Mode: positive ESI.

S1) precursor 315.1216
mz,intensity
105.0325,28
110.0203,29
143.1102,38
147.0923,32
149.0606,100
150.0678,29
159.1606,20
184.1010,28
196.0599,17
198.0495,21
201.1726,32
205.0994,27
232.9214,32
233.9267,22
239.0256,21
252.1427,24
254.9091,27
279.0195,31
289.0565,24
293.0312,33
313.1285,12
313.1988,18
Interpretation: C18H19O5+; most likely C18H18O5 as [M+H]+. No structure assigned. Some main peaks are unassigned, so the spectrum may be mixed. Retention time: 88 s.

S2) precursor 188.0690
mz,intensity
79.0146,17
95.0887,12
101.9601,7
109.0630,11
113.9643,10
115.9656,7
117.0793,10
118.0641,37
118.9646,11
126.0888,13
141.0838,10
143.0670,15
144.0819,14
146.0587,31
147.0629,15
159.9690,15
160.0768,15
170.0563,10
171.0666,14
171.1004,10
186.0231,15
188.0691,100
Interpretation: Best ion formula, uncertain: C11H10NO2+. Retention time: 90 s.

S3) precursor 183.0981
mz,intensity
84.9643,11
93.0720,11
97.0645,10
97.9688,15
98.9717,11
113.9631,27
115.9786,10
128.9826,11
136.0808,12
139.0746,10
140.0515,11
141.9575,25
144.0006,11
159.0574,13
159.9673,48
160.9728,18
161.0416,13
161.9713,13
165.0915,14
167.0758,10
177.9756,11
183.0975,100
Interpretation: Best ion formula, uncertain: C6H11N6O+. The call may need more than this one scan. Some main peaks are unassigned, so the spectrum may be mixed. Retention time: 76 s.

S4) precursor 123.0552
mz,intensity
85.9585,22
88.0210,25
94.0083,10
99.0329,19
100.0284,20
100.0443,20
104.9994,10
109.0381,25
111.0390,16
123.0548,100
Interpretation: Best ion formula, uncertain: C6H7N2O+. Retention time: 76 s.

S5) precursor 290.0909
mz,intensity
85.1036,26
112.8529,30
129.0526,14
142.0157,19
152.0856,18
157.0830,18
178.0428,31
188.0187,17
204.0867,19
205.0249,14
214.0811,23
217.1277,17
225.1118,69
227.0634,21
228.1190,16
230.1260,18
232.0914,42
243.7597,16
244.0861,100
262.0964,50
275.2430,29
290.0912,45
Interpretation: Mass differences fit CO to 262.0964, CH2O2 to 244.0861. Retention time: 65 s.

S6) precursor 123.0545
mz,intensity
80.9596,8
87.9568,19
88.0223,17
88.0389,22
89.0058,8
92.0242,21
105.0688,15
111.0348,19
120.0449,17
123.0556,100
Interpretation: Best ion formula, uncertain: C6H7N2O+. A better scan would help confirm this. Retention time: 66 s.

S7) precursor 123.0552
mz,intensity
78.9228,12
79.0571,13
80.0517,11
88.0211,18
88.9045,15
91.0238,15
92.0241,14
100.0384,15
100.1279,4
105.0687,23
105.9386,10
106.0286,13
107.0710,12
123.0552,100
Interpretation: Best ion formula, uncertain: C6H7N2O+. A better scan would help confirm this. Retention time: 59 s.

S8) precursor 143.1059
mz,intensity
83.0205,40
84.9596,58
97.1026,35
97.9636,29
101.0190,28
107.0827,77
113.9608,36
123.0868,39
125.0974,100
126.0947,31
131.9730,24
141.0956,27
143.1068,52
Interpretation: C8H15O2+; most likely C8H14O2 as [M+H]+. No structure assigned. Some main peaks are unassigned, so the spectrum may be mixed. Retention time: 72 s.

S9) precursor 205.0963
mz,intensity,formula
144.0791,11,
146.0587,28,C9H8NO+ (loss of C2H5NO)
147.0626,5,
159.0883,14,
170.0612,7,
188.0697,100,C11H10NO2+ (loss of NH3)
189.0741,11,
205.0971,24,precursor
Interpretation: Likely Tryptophan, NC(Cc1c[nH]c2ccccc12)C(=O)O (C11H12N2O2, [M+H]+). A better scan would help confirm this. Retention time: 91 s.
Possible structures for C11H12N2O2 [M+H]+ (probability): Tryptophan, NC(Cc1c[nH]c2ccccc12)C(=O)O: 86% | something else: 14%

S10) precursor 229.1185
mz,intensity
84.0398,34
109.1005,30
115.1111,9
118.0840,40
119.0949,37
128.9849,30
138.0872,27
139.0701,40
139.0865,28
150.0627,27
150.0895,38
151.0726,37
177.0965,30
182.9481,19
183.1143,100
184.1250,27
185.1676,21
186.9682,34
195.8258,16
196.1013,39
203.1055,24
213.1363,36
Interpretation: Mass differences fit CH2O2 to 183.1143, C6H6 to 151.0726. Fragments with one fitting formula: 109.1005 C8H13+. Retention time: 83 s.

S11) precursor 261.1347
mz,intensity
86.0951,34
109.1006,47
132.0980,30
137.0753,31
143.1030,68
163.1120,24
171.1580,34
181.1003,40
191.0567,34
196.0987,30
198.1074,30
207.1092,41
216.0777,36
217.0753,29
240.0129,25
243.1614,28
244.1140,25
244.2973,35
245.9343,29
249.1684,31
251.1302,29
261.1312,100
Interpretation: Mass differences fit C2H7N to 216.0777. Fragments with one fitting formula: 109.1006 C8H13+, 86.0951 C5H12N+. Commonly read as 86.0951 (leucine or isoleucine immonium), though other structures fit. Retention time: 86 s.

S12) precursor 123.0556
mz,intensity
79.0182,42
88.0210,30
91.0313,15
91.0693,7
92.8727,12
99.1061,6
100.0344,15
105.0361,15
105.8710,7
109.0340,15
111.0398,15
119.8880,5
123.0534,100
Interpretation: Best ion formula, uncertain: C6H7N2O+. A better scan would help confirm this. Retention time: 74 s.

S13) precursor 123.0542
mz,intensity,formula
79.0181,36,C5H3O+ (loss of CH4N2)
95.0480,15,
111.0398,8,
123.0543,100,precursor
Interpretation: Best ion formula, uncertain: C6H7N2O+. Retention time: 69 s.

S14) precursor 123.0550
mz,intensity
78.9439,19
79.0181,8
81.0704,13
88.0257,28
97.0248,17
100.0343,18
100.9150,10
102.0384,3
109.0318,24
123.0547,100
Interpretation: C6H7N2O+; most likely C6H6N2O as [M+H]+. No structure assigned. Some main peaks are unassigned, so the spectrum may be mixed. Retention time: 70 s.

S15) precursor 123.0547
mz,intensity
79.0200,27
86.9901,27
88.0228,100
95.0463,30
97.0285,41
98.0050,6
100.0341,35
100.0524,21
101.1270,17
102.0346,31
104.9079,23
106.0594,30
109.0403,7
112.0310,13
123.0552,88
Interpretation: Best ion formula, uncertain: C6H7N2O+. A better scan would help confirm this. Some main peaks are unassigned, so the spectrum may be mixed. Retention time: 81 s.

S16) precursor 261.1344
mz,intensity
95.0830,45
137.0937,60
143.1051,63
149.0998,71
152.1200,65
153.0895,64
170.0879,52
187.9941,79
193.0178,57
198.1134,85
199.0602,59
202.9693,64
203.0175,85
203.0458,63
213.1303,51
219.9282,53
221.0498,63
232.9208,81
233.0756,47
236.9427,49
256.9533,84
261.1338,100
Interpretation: Mass differences fit CH4S to 213.1303. Retention time: 76 s.

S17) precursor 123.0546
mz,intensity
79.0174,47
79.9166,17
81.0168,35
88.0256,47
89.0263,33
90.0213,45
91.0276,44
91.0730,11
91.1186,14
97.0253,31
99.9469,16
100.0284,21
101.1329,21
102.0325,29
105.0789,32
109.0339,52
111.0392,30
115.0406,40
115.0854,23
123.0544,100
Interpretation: Mass differences fit CH4O to 91.0276. Fragments with one fitting formula: 79.0174 C5H3O+. Retention time: 94 s.

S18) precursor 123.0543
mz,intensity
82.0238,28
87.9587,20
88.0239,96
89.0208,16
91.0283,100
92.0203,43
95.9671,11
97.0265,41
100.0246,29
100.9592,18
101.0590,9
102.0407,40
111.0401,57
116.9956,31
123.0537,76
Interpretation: Mass differences fit CH4O to 91.0283. Fragments with one fitting formula: 91.0283 C5H3N2+. Retention time: 97 s.

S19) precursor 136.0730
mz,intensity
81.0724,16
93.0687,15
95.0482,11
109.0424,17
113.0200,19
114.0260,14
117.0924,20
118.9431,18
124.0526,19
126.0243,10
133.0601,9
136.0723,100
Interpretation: Best ion formula, uncertain: C6H11NNaO+. A better scan would help confirm this. Retention time: 92 s.

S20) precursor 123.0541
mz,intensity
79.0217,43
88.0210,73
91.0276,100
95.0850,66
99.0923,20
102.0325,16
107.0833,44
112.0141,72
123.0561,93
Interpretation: Mass differences fit CH4O to 91.0276. Retention time: 96 s.

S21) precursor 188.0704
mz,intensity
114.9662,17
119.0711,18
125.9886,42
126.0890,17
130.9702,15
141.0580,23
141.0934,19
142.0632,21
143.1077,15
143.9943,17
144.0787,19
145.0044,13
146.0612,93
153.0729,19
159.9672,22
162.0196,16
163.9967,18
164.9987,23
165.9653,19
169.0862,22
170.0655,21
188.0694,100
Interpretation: Composition C11H10NO2+; not identified further. A better scan would help confirm this. Some main peaks are unassigned, so the spectrum may be mixed. Retention time: 84 s.

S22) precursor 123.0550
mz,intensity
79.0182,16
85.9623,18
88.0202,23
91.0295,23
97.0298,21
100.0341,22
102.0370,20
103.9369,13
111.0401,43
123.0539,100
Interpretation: C6H7N2O+; most likely C6H6N2O as [M+H]+. No structure assigned. Retention time: 54 s.

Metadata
Species: Homo sapiens
MS platform: maXis
Extract: ethanol-water (1:1)
Material: skin swab, palm
Clinical group: healthy
Method: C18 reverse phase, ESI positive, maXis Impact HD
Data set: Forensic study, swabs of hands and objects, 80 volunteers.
